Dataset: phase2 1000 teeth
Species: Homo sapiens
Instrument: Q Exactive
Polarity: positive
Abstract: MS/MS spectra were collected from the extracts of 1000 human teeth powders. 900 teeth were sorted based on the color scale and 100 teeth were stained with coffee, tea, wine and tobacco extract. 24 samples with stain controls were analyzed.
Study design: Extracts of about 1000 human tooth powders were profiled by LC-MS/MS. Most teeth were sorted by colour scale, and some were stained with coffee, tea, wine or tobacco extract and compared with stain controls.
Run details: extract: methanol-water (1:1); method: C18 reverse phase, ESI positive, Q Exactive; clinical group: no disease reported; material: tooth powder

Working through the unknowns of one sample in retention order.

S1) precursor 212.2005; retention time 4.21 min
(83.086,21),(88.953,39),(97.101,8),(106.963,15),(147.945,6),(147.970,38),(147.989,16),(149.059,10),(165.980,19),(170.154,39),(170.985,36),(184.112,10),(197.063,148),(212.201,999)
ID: Mass differences fit C3H6 to 170.154. Main product ions: 170.154 C10H20NO+, 97.101 C7H13+, 83.086 C6H11+. Tentative composition C13H26NO+.

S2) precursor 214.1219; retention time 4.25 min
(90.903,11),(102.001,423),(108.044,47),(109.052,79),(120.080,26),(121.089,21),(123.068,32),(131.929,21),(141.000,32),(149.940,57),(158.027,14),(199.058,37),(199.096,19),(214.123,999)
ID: Main product ions: 120.080 C8H10N+, 108.044 C6H6NO+. Likely formula C14H15NO ([M+H]+, ion C14H16NO+).

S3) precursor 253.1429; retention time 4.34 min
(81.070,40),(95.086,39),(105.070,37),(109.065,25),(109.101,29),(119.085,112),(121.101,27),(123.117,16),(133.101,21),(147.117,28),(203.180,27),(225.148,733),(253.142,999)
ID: Mass differences fit CO to 225.148. Fragment formulas: 225.148 C13H21O3+, 119.085 C9H11+, 105.070 C8H9+, 95.086 C7H11+, 81.070 C6H9+. Likely formula C14H20O4 ([M+H]+, ion C14H21O4+).

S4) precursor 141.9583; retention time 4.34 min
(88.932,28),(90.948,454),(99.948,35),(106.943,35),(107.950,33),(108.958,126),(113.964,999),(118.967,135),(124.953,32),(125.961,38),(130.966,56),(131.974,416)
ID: Reads as inorganic or metal-containing ion.

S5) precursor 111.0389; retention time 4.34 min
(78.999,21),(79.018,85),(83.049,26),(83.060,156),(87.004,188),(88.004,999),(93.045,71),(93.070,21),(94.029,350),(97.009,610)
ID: No formula scored well. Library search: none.

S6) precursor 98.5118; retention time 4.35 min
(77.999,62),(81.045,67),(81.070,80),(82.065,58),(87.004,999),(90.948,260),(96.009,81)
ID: No formula scored well. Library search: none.

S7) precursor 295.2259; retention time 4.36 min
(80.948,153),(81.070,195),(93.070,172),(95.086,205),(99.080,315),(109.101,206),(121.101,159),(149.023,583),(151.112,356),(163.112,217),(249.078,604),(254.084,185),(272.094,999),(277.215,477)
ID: Mass differences fit H2O to 277.215. Fragments: 277.215 C18H29O2+, 163.112 C11H15O+, 151.112 C10H15O+, 109.101 C8H13+, 99.080 C6H11O+, 95.086 C7H11+. Ion formula C18H31O3+; adduct and structure open.

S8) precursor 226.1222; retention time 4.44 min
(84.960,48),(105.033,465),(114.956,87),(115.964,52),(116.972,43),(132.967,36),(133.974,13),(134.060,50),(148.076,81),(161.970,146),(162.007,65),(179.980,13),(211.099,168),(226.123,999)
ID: Mass differences fit C6H6 to 148.076. Likely formula C15H15NO ([M+H]+, ion C15H16NO+). A better scan would help confirm this.
